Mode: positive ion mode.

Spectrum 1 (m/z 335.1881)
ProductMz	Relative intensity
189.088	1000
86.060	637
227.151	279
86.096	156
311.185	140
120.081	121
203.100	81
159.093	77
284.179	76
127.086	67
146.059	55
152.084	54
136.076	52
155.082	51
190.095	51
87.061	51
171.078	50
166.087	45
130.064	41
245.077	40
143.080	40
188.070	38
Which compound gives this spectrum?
By mass alone: 127.086 C6H11N2O+, 86.096 C5H12N+, 86.060 C4H8NO+. Often a marker: 86.096 (leucine or isoleucine immonium); isomers are possible. RT = 0.9 min

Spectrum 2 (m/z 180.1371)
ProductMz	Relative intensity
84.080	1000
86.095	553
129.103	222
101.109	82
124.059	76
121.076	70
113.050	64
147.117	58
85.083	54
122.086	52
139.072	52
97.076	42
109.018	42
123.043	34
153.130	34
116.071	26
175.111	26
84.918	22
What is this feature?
By mass alone: 147.117 C11H15+, 121.076 C7H9N2+, 84.080 C5H10N+. Often a marker: 84.080 (lysine or pipecolate immonium); isomers are possible. RT = 1.0 min

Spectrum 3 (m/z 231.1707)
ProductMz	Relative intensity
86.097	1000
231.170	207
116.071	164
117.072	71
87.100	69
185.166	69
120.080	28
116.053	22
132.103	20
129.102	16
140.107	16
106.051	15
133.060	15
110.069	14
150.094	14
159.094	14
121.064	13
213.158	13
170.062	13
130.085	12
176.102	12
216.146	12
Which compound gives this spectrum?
Ion C11H23N2O3+, likely [M+H]+ of C11H22N2O3; structure open. Confidence 0.97. RT = 0.8 min.
Ranked candidates for C11H22N2O3 [M+H]+: CCCCNCC(=O)NC(C(=O)O)C(C)C, p=0.30 | Leucylvaline, CC(C)CC(N)C(=O)NC(C(=O)O)C(C)C, p=0.12 | H-Ile-Val-OH, CCC(C)C(N)C(=O)NC(C(=O)O)C(C)C, p=0.07 | Valylleucine, CC(C)CC(NC(=O)C(N)C(C)C)C(=O)O, p=0.04 | other, p=0.47

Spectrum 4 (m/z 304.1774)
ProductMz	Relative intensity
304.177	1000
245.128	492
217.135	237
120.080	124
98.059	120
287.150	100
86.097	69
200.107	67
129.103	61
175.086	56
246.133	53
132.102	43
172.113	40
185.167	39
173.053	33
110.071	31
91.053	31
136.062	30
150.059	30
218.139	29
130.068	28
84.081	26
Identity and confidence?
Mass differences fit NH3 to 287.150. Likely N=C(N)NCCCC1NC(=O)C(Cc2ccccc2)NC1=O or a close isomer (C15H21N5O2, [M+H]+). Confidence 0.73. RT = 0.8 min.
Ranked candidates for C15H21N5O2 [M+H]+: N=C(N)NCCCC1NC(=O)C(Cc2ccccc2)NC1=O, p=0.73 | other, p=0.27

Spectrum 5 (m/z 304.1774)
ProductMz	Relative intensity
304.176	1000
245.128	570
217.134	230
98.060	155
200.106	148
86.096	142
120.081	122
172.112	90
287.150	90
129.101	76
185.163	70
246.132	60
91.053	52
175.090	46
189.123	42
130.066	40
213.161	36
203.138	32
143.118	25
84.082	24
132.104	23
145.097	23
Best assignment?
Mass differences fit NH3 to 287.150. Fragments: 245.128 C14H17N2O2+, 217.134 C13H17N2O+, 200.106 C13H14NO+, 172.112 C12H14N+, 98.060 C5H8NO+, 86.096 C5H12N+. Likely N=C(N)NCCCC1NC(=O)C(Cc2ccccc2)NC1=O or a close isomer (C15H21N5O2, [M+H]+). Class: Carboxylic acids and derivatives. Confidence 0.72. RT = 0.8 min.
Ranked candidates for C15H21N5O2 [M+H]+: N=C(N)NCCCC1NC(=O)C(Cc2ccccc2)NC1=O, p=0.72 | other, p=0.28

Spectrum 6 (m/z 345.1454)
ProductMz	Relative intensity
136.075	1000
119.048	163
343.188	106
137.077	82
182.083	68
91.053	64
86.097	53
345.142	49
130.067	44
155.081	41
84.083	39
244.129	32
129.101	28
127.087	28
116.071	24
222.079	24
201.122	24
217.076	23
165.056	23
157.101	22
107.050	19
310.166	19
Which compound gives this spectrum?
[M+H]+ of C18H20N2O5; a weak lead is Tyr-Tyr, NC(Cc1ccc(O)cc1)C(=O)NC(Cc1ccc(O)cc1)C(=O)O or something close to it. Confidence 0.65. RT = 0.9 min.
Ranked candidates for C18H20N2O5 [M+H]+: Tyr-Tyr, NC(Cc1ccc(O)cc1)C(=O)NC(Cc1ccc(O)cc1)C(=O)O, p=0.65 | other, p=0.35

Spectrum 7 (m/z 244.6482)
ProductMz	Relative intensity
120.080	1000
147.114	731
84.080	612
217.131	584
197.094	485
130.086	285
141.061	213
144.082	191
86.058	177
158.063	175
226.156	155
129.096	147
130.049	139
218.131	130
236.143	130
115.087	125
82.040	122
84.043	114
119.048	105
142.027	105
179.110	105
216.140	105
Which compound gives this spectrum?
No annotation. RT = 0.9 min

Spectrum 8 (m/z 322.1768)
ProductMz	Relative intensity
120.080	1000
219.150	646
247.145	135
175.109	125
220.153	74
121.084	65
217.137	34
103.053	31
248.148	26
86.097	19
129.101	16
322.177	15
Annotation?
Mass differences fit C2H5NO2 to 247.145. Likely Val-Phe-Gly, CC(C)C(N)C(=O)NC(Cc1ccccc1)C(=O)NCC(=O)O or a close isomer (C16H23N3O4, [M+H]+). Confidence 0.76. RT = 0.9 min.
Ranked candidates for C16H23N3O4 [M+H]+: Val-Phe-Gly, CC(C)C(N)C(=O)NC(Cc1ccccc1)C(=O)NCC(=O)O, p=0.76 | other, p=0.24

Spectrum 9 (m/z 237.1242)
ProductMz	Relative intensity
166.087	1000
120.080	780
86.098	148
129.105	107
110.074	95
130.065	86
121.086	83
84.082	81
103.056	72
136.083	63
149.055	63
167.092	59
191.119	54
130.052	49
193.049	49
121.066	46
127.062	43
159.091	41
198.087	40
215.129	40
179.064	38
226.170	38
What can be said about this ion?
Ion C12H17N2O3+, likely [M+H]+ of C12H16N2O3; structure open. This scan alone may not settle the call. Confidence 0.91. RT = 0.8 min.
Ranked candidates for C12H16N2O3 [M+H]+: Ala-phe, CC(N)C(=O)NC(Cc1ccccc1)C(=O)O, p=0.28 | other, p=0.72

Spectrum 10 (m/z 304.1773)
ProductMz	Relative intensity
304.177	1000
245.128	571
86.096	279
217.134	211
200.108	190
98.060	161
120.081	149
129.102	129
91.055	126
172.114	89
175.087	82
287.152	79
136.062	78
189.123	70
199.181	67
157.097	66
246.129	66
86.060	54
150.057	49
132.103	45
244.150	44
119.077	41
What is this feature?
[M+H]+ of C15H21N5O2; a weak lead is N=C(N)NCCCC1NC(=O)C(Cc2ccccc2)NC1=O or something close to it. This scan alone may not settle the call. Confidence 0.65. RT = 0.8 min.
Ranked candidates for C15H21N5O2 [M+H]+: N=C(N)NCCCC1NC(=O)C(Cc2ccccc2)NC1=O, p=0.65 | other, p=0.35

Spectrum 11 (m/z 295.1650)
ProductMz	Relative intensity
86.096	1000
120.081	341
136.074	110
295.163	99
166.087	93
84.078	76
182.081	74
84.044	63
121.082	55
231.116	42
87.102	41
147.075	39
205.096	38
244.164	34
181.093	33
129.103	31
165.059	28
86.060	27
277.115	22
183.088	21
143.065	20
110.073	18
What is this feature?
[M+H]+ of C15H22N2O4; a weak lead is H-Leu-Tyr-OH, CC(C)CC(N)C(=O)NC(Cc1ccc(O)cc1)C(=O)O or something close to it. This scan alone may not settle the call. Confidence 0.64. RT = 0.9 min.
Ranked candidates for C15H22N2O4 [M+H]+: Ile-Tyr, CCC(C)C(N)C(=O)NC(Cc1ccc(O)cc1)C(=O)O, p=0.06 | H-Leu-Tyr-OH, CC(C)CC(N)C(=O)NC(Cc1ccc(O)cc1)C(=O)O, p=0.04 | other, p=0.90

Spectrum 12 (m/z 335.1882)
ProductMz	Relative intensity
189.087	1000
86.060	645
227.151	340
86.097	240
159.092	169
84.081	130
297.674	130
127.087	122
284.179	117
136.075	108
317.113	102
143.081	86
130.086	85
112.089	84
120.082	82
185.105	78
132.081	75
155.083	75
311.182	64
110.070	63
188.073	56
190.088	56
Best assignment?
By mass alone: 86.097 C5H12N+, 86.060 C4H8NO+, 84.081 C5H10N+. Often a marker: 86.097 (leucine or isoleucine immonium); isomers are possible. RT = 0.8 min

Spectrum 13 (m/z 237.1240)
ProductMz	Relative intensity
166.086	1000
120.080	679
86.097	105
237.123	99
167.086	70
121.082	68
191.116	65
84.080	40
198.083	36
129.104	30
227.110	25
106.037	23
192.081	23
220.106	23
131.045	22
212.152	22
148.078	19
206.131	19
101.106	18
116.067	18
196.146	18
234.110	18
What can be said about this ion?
Ion C12H17N2O3+, likely [M+H]+ of C12H16N2O3; structure open. Class: Carboxylic acids and derivatives. This scan alone may not settle the call. Confidence 0.93. RT = 0.8 min.
Ranked candidates for C12H16N2O3 [M+H]+: Ala-phe, CC(N)C(=O)NC(Cc1ccccc1)C(=O)O, p=0.23 | beta-Ala-Phe, NCCC(=O)NC(Cc1ccccc1)C(=O)O, p=0.05 | other, p=0.72

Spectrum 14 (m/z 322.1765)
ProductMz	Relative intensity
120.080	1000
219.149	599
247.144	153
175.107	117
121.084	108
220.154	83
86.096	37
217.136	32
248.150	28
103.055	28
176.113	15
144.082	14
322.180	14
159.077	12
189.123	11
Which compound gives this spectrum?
Mass differences fit C2H5NO2 to 247.144. Likely Val-Phe-Gly, CC(C)C(N)C(=O)NC(Cc1ccccc1)C(=O)NCC(=O)O or a close isomer (C16H23N3O4, [M+H]+). Confidence 0.76. RT = 0.9 min.
Ranked candidates for C16H23N3O4 [M+H]+: Val-Phe-Gly, CC(C)C(N)C(=O)NC(Cc1ccccc1)C(=O)NCC(=O)O, p=0.76 | other, p=0.24

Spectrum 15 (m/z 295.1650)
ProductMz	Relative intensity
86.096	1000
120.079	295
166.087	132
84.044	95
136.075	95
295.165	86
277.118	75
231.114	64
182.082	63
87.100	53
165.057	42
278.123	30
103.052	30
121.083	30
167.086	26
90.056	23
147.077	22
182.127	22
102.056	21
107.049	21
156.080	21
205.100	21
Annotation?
[M+H]+ of C15H22N2O4; a weak lead is H-Leu-Tyr-OH, CC(C)CC(N)C(=O)NC(Cc1ccc(O)cc1)C(=O)O or something close to it. Confidence 0.54. RT = 0.9 min.
Ranked candidates for C15H22N2O4 [M+H]+: H-Leu-Tyr-OH, CC(C)CC(N)C(=O)NC(Cc1ccc(O)cc1)C(=O)O, p=0.54 | Ile-Tyr, CCC(C)C(N)C(=O)NC(Cc1ccc(O)cc1)C(=O)O, p=0.11 | other, p=0.35

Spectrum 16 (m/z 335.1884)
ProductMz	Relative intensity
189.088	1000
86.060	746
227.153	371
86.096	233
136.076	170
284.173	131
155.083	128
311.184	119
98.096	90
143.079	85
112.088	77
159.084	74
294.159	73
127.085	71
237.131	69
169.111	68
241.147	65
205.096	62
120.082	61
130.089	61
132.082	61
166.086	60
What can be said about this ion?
By mass alone: 98.096 C6H12N+, 86.060 C4H8NO+. RT = 0.8 min

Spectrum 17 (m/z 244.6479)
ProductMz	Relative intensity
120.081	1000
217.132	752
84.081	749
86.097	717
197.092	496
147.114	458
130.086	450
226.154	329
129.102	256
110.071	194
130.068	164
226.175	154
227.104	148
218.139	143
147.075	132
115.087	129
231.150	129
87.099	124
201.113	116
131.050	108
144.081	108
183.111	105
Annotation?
No annotation. RT = 0.9 min

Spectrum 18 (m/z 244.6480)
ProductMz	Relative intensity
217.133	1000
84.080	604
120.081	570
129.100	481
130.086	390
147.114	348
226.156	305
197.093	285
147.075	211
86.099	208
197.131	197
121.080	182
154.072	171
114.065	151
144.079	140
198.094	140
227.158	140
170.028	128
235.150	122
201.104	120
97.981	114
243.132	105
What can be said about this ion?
Unassigned. RT = 0.9 min

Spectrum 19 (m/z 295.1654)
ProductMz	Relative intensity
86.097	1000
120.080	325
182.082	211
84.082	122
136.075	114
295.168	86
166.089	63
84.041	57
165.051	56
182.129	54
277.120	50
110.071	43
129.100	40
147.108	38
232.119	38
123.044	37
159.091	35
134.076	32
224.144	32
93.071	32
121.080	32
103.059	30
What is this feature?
Ion C15H23N2O4+, likely [M+H]+ of C15H22N2O4; structure open. This scan alone may not settle the call. Confidence 0.91. RT = 0.9 min.
Ranked candidates for C15H22N2O4 [M+H]+: H-Leu-Tyr-OH, CC(C)CC(N)C(=O)NC(Cc1ccc(O)cc1)C(=O)O, p=0.29 | Ile-Tyr, CCC(C)C(N)C(=O)NC(Cc1ccc(O)cc1)C(=O)O, p=0.09 | other, p=0.62

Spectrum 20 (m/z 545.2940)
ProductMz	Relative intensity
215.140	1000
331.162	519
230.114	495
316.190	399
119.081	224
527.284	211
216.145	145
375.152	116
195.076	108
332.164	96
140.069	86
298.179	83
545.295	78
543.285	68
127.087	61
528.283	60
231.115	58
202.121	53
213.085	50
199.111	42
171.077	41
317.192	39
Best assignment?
Mass differences fit H2O to 527.284. Peaks explained: 230.114 C9H16N3O4+, 215.140 C10H19N2O3+. Ion C23H41N6O9+, likely [M+H]+ of C23H40N6O9; structure open. Confidence 0.82. RT = 1.0 min.
Ranked candidates for C23H40N6O9 [M+H]+: CC(C)C(NC(=O)C1CCCN1C(=O)C(NC(=O)C(CCC(N)=O)NC(=O)C(N)C(C)O)C(C)O)C(=O)O (in silico), p=0.12 | other, p=0.88

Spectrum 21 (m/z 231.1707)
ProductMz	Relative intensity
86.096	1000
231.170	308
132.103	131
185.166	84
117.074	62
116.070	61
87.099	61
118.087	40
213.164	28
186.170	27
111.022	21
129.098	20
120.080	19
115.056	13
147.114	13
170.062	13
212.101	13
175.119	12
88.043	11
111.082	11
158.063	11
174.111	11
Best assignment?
Ion C11H23N2O3+, likely [M+H]+ of C11H22N2O3; structure open. This scan alone may not settle the call. Confidence 0.93. RT = 0.8 min.
Ranked candidates for C11H22N2O3 [M+H]+: Valylleucine, CC(C)CC(NC(=O)C(N)C(C)C)C(=O)O, p=0.07 | ValylIsoleucine, CCC(C)C(NC(=O)C(N)C(C)C)C(=O)O, p=0.06 | Leucylvaline, CC(C)CC(N)C(=O)NC(C(=O)O)C(C)C, p=0.05 | CCCCNCC(=O)NC(C(=O)O)C(C)C, p=0.03 | 2-(5-aminopentanoylamino)-4-methylpentanoic acid, CC(C)CC(NC(=O)CCCCN)C(=O)O, p=0.03 | other, p=0.76

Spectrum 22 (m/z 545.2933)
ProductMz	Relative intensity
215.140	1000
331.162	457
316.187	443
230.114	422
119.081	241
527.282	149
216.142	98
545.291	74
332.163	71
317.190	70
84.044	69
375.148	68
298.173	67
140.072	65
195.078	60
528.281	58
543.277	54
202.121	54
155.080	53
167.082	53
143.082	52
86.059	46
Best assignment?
Mass differences fit H2O to 527.282. Ion C23H41N6O9+, likely [M+H]+ of C23H40N6O9; structure open. Confidence 0.81. RT = 0.9 min.
Ranked candidates for C23H40N6O9 [M+H]+: CC(C)C(NC(=O)C1CCCN1C(=O)C(NC(=O)C(CCC(N)=O)NC(=O)C(N)C(C)O)C(C)O)C(=O)O (in silico), p=0.12 | other, p=0.88

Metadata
Study organism: Homo sapiens
MS platform: maXis
This injection: strain: Pseudomonas sp. 2 1 26; medium: reinforced clostridial medium; material: culture supernatant; method: C18 reverse phase, positive ESI, maXis Impact HD; extract: SPE, 100% methanol elution; setting: aerobic
Project: HMP cultures full set
